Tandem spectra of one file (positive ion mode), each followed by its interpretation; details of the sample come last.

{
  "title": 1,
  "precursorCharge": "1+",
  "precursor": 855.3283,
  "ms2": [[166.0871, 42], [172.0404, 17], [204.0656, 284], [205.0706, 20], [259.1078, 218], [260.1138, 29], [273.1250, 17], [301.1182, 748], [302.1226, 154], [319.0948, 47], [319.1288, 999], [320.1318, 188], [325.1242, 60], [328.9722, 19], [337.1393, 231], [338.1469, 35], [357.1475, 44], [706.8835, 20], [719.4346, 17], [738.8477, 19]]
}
Tentative composition C41H51N4O16+. (p = 0.77). tR 149 s.
Assigned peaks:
- 166.0871: C9H12NO2+
- 204.0656: C11H10NO3+
- 259.1078: C14H15N2O3+
- 301.1182: C16H17N2O4+
- 319.1288: C16H19N2O5+
- 337.1393: C16H21N2O6+

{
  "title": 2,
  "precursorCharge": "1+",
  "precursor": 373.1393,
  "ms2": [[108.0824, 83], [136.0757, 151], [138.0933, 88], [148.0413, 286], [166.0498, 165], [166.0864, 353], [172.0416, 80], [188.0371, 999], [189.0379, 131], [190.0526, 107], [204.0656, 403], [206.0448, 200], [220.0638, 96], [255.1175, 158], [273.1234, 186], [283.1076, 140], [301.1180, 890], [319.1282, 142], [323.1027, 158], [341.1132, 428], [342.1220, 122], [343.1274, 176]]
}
Tentative composition C19H21N2O6+. This scan alone may not settle the call. (p = 0.80). tR 160 s.
Assigned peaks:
- 136.0757: C8H10NO+
- 166.0498: C8H8NO3+
- 166.0864: C9H12NO2+
- 204.0656: C11H10NO3+
- 206.0448: C10H8NO4+
- 273.1234: C15H17N2O3+
- 283.1076: C16H15N2O3+
- 301.1180: C16H17N2O4+
- 323.1027: C18H15N2O4+
- 341.1132: C18H17N2O5+
- 342.1220: C18H18N2O5+•

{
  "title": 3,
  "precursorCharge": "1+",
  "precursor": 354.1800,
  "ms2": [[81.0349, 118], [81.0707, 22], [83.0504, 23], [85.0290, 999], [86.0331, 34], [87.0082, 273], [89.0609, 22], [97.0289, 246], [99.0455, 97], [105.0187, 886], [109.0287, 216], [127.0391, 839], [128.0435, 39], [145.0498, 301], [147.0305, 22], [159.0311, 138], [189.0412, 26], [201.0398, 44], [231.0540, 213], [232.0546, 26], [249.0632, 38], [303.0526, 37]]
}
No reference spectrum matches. Formula: undetermined. Low-mass fragments fit 127.0391 C6H7O3+, 109.0287 C6H5O2+, 105.0187 C3H5O4+, 97.0289 C5H5O2+, 87.0082 C3H3O3+, 85.0290 C4H5O2+. tR 149 s.

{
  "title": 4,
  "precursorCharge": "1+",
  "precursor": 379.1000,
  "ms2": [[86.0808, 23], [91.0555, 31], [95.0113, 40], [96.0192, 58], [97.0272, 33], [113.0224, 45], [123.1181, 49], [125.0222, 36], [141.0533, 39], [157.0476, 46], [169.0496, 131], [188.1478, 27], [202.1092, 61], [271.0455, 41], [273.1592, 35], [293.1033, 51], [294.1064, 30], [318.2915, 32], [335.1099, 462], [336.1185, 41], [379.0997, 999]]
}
Tentatively O=C(O)CC(=O)OCC1OC(OCc2ccccc2)C(O)C(O)C1O or a related isomer (C16H20O9, [M+Na]+). This scan alone may not settle the call. (p = 0.61). tR 143 s.
Assigned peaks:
- 95.0113: C3H4NaO2+
- 97.0272: C3H6NaO2+
- 123.1181: C9H15+
- 125.0222: C4H6NaO3+
- 141.0533: C5H10NaO3+
- 157.0476: C5H10NaO4+
- 169.0496: C8H9O4+
- 271.0455: C11H11O8+
- 293.1033: C15H17O6+
- 335.1099: C15H20NaO7+
- 379.0997: precursor
Possible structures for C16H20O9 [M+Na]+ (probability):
- O=C(O)CC(=O)OCC1OC(OCc2ccccc2)C(O)C(O)C1O (0.61)
- not listed (0.39)

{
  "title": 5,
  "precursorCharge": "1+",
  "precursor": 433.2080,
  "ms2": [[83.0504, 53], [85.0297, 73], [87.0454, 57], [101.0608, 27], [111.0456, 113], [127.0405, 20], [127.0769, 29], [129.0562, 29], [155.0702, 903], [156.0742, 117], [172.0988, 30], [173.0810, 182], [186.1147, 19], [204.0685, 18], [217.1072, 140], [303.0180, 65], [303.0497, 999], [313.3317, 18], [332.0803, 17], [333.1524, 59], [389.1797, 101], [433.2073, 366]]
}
Tentative composition C20H33O10+. tR 164 s.

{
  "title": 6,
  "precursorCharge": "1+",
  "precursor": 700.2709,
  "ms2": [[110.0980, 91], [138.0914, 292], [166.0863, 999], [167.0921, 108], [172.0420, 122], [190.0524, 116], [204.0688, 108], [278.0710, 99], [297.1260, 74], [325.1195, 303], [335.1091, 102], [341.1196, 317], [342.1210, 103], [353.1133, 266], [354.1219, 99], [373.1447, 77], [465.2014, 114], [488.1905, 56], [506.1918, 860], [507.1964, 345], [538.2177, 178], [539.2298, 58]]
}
Tentative composition C34H42N3O13+. (p = 0.73). tR 166 s.
Assigned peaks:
- 138.0914: C8H12NO+
- 166.0863: C9H12NO2+
- 204.0688: C14H8N2+•
- 325.1195: C18H17N2O4+
- 335.1091: C12H19N2O9+
- 353.1133: C19H17N2O5+
- 373.1447: C24H21O4+
- 539.2298: C30H35O9+

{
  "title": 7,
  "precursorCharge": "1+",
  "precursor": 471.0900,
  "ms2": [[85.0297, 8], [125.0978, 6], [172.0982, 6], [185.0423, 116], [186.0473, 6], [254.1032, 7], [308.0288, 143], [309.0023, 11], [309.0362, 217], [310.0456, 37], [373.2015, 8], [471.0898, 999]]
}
Ion formula C21H20NaO11+; adduct and structure open. (p = 0.99). tR 167 s.
Assigned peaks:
- 185.0423: C6H10NaO5+
- 308.0288: C15H9NaO6+•
- 310.0456: C15H11NaO6+•
- 471.0898: precursor

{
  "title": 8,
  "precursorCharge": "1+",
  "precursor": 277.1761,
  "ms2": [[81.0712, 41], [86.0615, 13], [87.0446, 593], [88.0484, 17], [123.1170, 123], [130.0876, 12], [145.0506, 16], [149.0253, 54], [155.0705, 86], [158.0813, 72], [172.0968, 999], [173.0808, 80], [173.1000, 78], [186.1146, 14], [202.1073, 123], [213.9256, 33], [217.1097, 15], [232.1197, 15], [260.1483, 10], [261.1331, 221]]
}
Tentative composition C12H25N2O5+. (p = 0.90). tR 154 s.
Assigned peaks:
- 87.0446: C4H7O2+
- 123.1170: C9H15+
- 158.0813: C7H12NO3+
- 172.0968: C8H14NO3+
- 173.0808: C8H13O4+
- 202.1073: C9H16NO4+

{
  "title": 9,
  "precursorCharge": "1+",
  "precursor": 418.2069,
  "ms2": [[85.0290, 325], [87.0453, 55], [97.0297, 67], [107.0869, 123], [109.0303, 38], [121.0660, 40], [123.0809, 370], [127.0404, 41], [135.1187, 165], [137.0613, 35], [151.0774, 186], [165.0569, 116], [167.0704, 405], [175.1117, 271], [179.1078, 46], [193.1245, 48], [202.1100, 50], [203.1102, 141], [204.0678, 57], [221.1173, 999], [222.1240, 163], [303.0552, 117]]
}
Ion C19H32NO9+, likely [M+NH4]+ of C19H28O9; structure open. This ion alone may not settle the call. (p = 0.76). tR 154 s.
Assigned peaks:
- 85.0290: C4H5O2+
- 97.0297: C5H5O2+
- 123.0809: C8H11O+
- 165.0569: C12H7N+•
- 167.0704: C9H11O3+
- 175.1117: C12H15O+
- 179.1078: C11H15O2+
- 221.1173: C13H17O3+

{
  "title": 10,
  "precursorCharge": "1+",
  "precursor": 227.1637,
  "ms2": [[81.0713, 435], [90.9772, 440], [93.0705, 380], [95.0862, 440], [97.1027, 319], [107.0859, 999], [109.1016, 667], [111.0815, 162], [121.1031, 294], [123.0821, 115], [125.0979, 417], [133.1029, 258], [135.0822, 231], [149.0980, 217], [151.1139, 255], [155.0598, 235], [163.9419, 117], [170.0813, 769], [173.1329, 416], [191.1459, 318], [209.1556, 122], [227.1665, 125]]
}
Ion formula C13H23O3+; adduct and structure open. This scan alone may not settle the call. tR 156 s.

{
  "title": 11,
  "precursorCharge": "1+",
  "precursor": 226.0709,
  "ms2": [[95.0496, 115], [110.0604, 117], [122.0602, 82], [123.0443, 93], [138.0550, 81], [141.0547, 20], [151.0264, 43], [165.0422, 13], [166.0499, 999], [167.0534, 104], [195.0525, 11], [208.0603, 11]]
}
Tentatively HDMBOA, COc1ccc2c(c1)OC(O)C(=O)N2OC (C10H11NO5, [M+H]+). (p = 0.66). tR 145 s.
Assigned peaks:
- 95.0496: C6H7O+
- 110.0604: C6H8NO+
- 122.0602: C7H8NO+
- 123.0443: C7H7O2+
- 138.0550: C7H8NO2+
- 166.0499: C8H8NO3+
Possible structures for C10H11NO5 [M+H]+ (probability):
- HDMBOA, COc1ccc2c(c1)OC(O)C(=O)N2OC (0.66)
- 4-hydroxy-2,7-dimethoxy-1,4-benzoxazin-3-one, COc1ccc2c(c1)OC(OC)C(=O)N2O (0.04)
- COC(=O)C(=O)Nc1cc(OC)ccc1O (in silico) (0.03)
- not listed (0.27)

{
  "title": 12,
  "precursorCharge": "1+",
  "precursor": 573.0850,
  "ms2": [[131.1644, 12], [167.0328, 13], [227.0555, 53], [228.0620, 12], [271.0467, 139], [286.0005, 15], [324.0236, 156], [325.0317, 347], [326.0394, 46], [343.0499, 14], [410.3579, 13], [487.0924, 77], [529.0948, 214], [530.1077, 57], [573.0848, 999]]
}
Tentatively Quercetin 3-O-malonylglucoside, O=C(O)CC(=O)OCC1OC(Oc2c(-c3ccc(O)c(O)c3)oc3cc(O)cc(O)c3c2=O)C(O)C(O)C1O or a related isomer (C24H22O15, [M+Na]+). (p = 0.55). tR 164 s.
Assigned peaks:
- 227.0555: C10H11O6+
- 271.0467: C11H11O8+
- 325.0317: C15H10NaO7+
- 326.0394: C15H11NaO7+•
- 529.0948: C23H22NaO13+
- 573.0848: precursor
Possible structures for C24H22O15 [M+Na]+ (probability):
- Quercetin 3-O-malonylglucoside, O=C(O)CC(=O)OCC1OC(Oc2c(-c3ccc(O)c(O)c3)oc3cc(O)cc(O)c3c2=O)C(O)C(O)C1O (0.55)
- O=C(O)CC(=O)OC1C(O)C(CO)OC(Oc2c(-c3ccc(O)c(O)c3)oc3cc(O)cc(O)c3c2=O)C1O (0.07)
- O=C(O)CC(=O)OC1C(Oc2c(-c3ccc(O)c(O)c3)oc3cc(O)cc(O)c3c2=O)OC(CO)C(O)C1O (0.05)
- not listed (0.33)

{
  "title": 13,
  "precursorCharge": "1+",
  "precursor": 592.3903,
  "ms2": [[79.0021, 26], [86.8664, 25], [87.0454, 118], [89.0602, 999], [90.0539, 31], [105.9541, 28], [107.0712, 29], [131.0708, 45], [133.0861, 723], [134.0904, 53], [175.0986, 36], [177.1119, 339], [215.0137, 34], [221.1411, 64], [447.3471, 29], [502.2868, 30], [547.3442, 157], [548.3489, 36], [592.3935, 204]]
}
Ion C26H58NO13+, likely [M+NH4]+ of C26H54O13; structure open. (p = 0.75). tR 146 s.
Assigned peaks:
- 89.0602: C4H9O2+
- 131.0708: C6H11O3+
- 133.0861: C6H13O3+
- 177.1119: C8H17O4+
- 592.3935: precursor
Possible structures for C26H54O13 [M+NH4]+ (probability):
- CCOCCOCCOCCOCCOCCOCCOCCOCCOCCOCCOCCOCCO (0.43)
- OCCOCCOCCOCCOCCOCCCCOCCOCCOCCOCCOCCOCCO (0.05)
- not listed (0.52)

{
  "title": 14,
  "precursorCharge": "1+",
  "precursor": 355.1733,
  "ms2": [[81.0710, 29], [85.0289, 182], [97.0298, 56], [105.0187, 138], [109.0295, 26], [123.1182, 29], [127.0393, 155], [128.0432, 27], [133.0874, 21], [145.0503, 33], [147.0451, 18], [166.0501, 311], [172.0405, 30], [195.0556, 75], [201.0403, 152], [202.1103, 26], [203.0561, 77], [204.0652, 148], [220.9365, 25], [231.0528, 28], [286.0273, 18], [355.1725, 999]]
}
Ion C16H28NaO7+, likely [M+Na]+ of C16H28O7; structure open. This scan alone may not settle the call. (p = 0.92). tR 146 s.
Assigned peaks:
- 81.0710: C6H9+
- 85.0289: C4H5O2+
- 105.0187: C3H5O4+
- 109.0295: C6H5O2+
- 123.1182: C9H15+
- 127.0393: C6H7O3+
- 145.0503: C6H9O4+
- 147.0451: C9H7O2+
- 201.0403: C8H9O6+
- 203.0561: C8H11O6+
- 355.1725: precursor

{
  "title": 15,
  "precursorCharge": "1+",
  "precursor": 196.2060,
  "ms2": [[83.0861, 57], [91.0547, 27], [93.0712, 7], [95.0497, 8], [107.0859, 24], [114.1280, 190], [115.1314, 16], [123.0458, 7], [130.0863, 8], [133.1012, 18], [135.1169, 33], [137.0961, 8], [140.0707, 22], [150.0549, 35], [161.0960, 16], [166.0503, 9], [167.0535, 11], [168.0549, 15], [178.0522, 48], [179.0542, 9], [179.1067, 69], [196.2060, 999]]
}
Tentatively N,N-Dicyclohexylmethylamine, CN(C1CCCCC1)C1CCCCC1 (C13H25N, [M+H]+). Likely class: Organonitrogen compounds. (p = 0.65). tR 145 s.
Assigned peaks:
- 83.0861: C6H11+
- 107.0859: C8H11+
- 114.1280: C7H16N+
- 196.2060: precursor
Possible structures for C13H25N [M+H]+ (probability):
- N,N-Dicyclohexylmethylamine, CN(C1CCCCC1)C1CCCCC1 (0.65)
- N-hept-6-enylcyclohexanamine, C=CCCCCCNC1CCCCC1 (0.11)
- not listed (0.24)

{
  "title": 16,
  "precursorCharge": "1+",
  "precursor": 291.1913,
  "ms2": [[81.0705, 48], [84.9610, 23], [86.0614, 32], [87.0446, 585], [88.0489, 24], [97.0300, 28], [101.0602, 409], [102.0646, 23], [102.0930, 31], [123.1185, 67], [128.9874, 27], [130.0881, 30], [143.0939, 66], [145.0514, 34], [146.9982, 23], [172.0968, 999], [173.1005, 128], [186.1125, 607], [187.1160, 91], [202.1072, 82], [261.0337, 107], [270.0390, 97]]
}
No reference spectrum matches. Tentative formulas, best first: C13H27N2O5+ (58% of fragment height). The first would be C13H26N2O5 as [M+H]+. Under C13H27N2O5+: fragment formulas: 202.1072 C9H16NO4+, 186.1125 C9H16NO3+, 172.0968 C8H14NO3+, 101.0602 C5H9O2+, 87.0446 C4H7O2+, 81.0705 C6H9+. tR 153 s.

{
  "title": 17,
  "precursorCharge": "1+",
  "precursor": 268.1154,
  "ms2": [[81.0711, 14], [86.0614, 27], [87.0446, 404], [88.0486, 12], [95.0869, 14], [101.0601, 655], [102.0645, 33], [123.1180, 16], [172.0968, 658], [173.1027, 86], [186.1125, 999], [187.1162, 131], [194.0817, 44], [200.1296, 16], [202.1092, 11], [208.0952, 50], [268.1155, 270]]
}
Ion C11H19NNaO5+, likely [M+Na]+ of C11H19NO5; structure open. This ion alone may not settle the call. (p = 0.85). tR 152 s.
Assigned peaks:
- 87.0446: C4H7O2+
- 101.0601: C5H9O2+
- 172.0968: C8H14NO3+
- 186.1125: C9H16NO3+
- 194.0817: C10H12NO3+
- 208.0952: C9H15NNaO3+
- 268.1155: precursor

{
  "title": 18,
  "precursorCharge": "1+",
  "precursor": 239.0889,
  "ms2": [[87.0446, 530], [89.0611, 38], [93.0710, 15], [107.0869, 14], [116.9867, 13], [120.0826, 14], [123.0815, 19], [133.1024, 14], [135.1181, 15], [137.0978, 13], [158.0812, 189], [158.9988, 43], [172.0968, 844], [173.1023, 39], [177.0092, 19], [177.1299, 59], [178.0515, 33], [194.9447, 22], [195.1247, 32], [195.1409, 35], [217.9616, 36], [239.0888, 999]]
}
Tentative composition C10H16NaO5+. This ion alone may not settle the call. tR 148 s.

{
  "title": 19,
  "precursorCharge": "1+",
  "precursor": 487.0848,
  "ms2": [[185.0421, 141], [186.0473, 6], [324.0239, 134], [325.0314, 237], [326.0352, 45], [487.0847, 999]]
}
Ion formula C21H20NaO12+; adduct and structure open. tR 154 s.

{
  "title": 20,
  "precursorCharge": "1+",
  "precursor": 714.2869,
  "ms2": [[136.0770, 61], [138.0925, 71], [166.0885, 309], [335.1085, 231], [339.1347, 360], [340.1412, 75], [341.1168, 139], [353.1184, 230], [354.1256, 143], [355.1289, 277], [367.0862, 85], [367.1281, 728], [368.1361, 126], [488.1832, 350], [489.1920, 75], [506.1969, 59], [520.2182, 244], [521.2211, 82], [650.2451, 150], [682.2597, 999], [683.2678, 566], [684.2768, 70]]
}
Ion C35H44N3O13+, likely [M+H]+ of C35H43N3O13; structure open. (p = 0.83). tR 162 s.
Assigned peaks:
- 136.0770: C8H10NO+
- 138.0925: C8H12NO+
- 339.1347: C19H19N2O4+
- 340.1412: C16H22NO7+
- 353.1184: C24H17O3+
- 354.1256: C22H16N3O2+
- 355.1289: C19H19N2O5+
- 367.1281: C17H21NO8+•
- 368.1361: C17H22NO8+
- 488.1832: C27H26N3O6+
- 489.1920: C29H29O7+
- 506.1969: C32H28NO5+
- 520.2182: C26H34NO10+
- 683.2678: C34H41N3O12+•
- 684.2768: C34H42N3O12+

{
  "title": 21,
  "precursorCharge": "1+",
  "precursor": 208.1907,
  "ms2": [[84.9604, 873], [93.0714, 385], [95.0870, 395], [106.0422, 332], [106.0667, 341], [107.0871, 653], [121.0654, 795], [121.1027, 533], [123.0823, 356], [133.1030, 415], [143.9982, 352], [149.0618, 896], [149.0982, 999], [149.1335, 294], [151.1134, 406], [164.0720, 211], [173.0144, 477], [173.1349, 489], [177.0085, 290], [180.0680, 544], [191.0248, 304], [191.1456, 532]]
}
Tentative composition C10H26NO3+. This spectrum alone may not be enough to confirm it. Much of the strong signal is not assigned to this ion. tR 149 s.

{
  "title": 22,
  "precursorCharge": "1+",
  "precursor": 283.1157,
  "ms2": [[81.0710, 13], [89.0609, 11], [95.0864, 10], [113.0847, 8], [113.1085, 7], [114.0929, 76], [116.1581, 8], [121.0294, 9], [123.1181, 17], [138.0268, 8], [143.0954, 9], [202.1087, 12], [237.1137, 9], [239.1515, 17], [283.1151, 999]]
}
Tentative composition C12H20NaO6+. This ion alone may not settle the call. tR 158 s.

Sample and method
Organism: Zea mays
Instrument: Q-Exactive
Sample: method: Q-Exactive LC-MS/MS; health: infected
Study: 3D-Maize I
